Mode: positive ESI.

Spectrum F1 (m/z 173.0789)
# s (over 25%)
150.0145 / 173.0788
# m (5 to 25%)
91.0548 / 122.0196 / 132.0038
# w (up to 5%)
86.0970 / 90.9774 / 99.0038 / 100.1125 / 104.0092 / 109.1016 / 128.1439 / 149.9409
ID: Ion formula C6H14NaO4+; adduct and structure open. Another ion of the same compound would help confirm this. Some main peaks are unassigned, so the spectrum may be mixed. RT = 1641 s

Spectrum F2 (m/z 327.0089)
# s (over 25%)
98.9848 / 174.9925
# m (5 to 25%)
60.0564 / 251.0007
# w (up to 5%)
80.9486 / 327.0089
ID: Tentative composition C9H19Cl3O4P+. RT = 1641 s

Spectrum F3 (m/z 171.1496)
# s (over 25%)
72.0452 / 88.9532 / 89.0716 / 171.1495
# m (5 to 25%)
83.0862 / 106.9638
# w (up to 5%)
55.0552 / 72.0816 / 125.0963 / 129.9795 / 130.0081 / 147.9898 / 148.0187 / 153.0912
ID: Tentatively 3-Cyclohexyl-1,1-dimethylurea, CN(C)C(=O)NC1CCCCC1 (C9H18N2O, [M+H]+). RT = 1644 s.
Possible structures for C9H18N2O [M+H]+ (probability): 3-Cyclohexyl-1,1-dimethylurea, CN(C)C(=O)NC1CCCCC1, p=52% | something else, p=48%
Assigned peaks: 72.0452 C3H6NO+ (C6H13N lost) | 72.0816 C4H10N+ (C5H9NO lost) | 83.0862 C6H11+ (C3H8N2O lost) | 89.0716 C3H9N2O+ (C6H10 lost) | 171.1495 C9H19N2O+ precursor

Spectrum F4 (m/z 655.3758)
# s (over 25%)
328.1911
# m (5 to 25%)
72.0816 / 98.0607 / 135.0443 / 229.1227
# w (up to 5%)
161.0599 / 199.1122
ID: C40H51N2O6+; most likely C20H25NO3 as [2M+H]+. No structure assigned. Another ion of the same compound would help confirm this. RT = 1646 s.
Assigned peaks: 72.0816 C4H10N+ | 98.0607 C5H8NO+ | 135.0443 C8H7O2+ | 229.1227 C15H17O2+ | 328.1911 C20H26NO3+

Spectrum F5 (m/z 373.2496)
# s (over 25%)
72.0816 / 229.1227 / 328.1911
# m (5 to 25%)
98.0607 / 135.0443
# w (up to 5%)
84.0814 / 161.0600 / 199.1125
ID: C22H33N2O3+; most likely C22H32N2O3 as [M+H]+. No structure assigned. Likely class: Benzodioxoles. RT = 1646 s.
Assigned peaks: 72.0816 C4H10N+ | 98.0607 C5H8NO+ | 135.0443 C8H7O2+ | 229.1227 C15H17O2+ | 328.1911 C20H26NO3+ (C2H7N lost)

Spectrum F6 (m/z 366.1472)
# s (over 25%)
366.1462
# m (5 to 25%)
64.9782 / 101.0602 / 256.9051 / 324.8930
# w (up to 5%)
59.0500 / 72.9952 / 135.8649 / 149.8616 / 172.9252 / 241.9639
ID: C20H25KNO3+; most likely C20H25NO3 as [M+K]+. No structure assigned. Likely class: Benzodioxoles. Another ion of the same compound would help confirm this. RT = 1650 s.
Assigned peaks: 59.0500 C3H7O+ | 64.9782 C2H2K+ | 101.0602 C5H9O2+ | 366.1462 C20H25KNO3+ precursor

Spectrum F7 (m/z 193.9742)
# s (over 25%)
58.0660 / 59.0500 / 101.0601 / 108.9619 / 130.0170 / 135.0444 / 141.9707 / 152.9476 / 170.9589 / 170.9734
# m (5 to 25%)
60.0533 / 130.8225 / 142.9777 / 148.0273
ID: No confident match or formula. RT = 1653 s

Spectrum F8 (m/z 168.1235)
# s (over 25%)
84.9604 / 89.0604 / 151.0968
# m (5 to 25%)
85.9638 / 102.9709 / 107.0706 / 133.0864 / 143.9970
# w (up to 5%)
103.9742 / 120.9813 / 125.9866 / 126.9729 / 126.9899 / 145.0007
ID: C6H18NO4+; most likely C6H14O4 as [M+NH4]+. No structure assigned. Likely class: Organooxygen compounds. RT = 1654 s.
Possible structures for C6H14O4 [M+NH4]+ (probability): Triethylene glycol, OCCOCCOCCO, p=53% | something else, p=47%
Assigned peaks: 89.0604 C4H9O2+ (C2H9NO2 lost) | 107.0706 C4H11O3+ (C2H7NO lost) | 133.0864 C6H13O3+ (H2O + NH3 lost) | 151.0968 C6H15O4+ (NH3 lost)

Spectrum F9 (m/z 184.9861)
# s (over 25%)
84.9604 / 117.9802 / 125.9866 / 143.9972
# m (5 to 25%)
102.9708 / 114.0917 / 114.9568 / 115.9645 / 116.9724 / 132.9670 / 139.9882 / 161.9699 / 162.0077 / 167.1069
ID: Reads as inorganic or metal-containing ion. RT = 1657 s

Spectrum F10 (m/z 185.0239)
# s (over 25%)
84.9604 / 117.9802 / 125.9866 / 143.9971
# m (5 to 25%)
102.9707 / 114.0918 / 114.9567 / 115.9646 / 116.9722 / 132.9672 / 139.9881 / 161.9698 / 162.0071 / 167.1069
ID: Reads as inorganic or metal-containing ion. RT = 1659 s

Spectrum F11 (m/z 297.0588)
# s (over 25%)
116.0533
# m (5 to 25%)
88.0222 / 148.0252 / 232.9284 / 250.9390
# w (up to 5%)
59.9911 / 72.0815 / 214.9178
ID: Tentative composition C9H17N2O5S2+. This scan alone may not settle the call. RT = 1662 s.
Assigned peaks: 88.0222 C3H6NS+ | 116.0533 C5H10NS+

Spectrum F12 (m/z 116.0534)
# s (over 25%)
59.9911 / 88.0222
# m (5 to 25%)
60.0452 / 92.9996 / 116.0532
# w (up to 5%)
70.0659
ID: Tentatively Butyl isothiocyanate, CCCCN=C=S (C5H9NS, [M+H]+). RT = 1664 s.
Possible structures for C5H9NS [M+H]+ (probability): Butyl isothiocyanate, CCCCN=C=S, p=57% | 2-isothiocyanatobutane, CCC(C)N=C=S, p=7% | Isobutyl isothiocyanate, CC(C)CN=C=S, p=3% | something else, p=33%
Assigned peaks: 59.9911 CH2NS+ (C4H8 lost) | 88.0222 C3H6NS+ (C2H4 lost) | 116.0532 C5H10NS+ precursor

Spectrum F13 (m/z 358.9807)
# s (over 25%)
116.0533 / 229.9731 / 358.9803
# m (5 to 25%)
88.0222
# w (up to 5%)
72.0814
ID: Probably not a sample metabolite as such: aluminium adduct ion, AlC15H8O7S+. RT = 1664 s

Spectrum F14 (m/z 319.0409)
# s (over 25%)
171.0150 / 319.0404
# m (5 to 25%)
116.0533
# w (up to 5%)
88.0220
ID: Tentative composition C9H16N2NaO5S2+. Another ion of the same compound would help confirm this. RT = 1667 s.
Assigned peaks: 88.0220 C3H6NS+ | 116.0533 C5H10NS+ | 171.0150 C4H11O3S2+ | 319.0404 C9H16N2NaO5S2+ precursor

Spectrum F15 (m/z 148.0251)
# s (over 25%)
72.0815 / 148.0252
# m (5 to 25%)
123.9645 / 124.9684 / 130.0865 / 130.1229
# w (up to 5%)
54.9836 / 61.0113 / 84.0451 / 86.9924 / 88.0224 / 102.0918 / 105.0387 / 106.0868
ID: Not annotated. RT = 1672 s

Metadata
Sample origin: Piper sarmentosum
MS platform: Q Exactive
Material: stem
Project: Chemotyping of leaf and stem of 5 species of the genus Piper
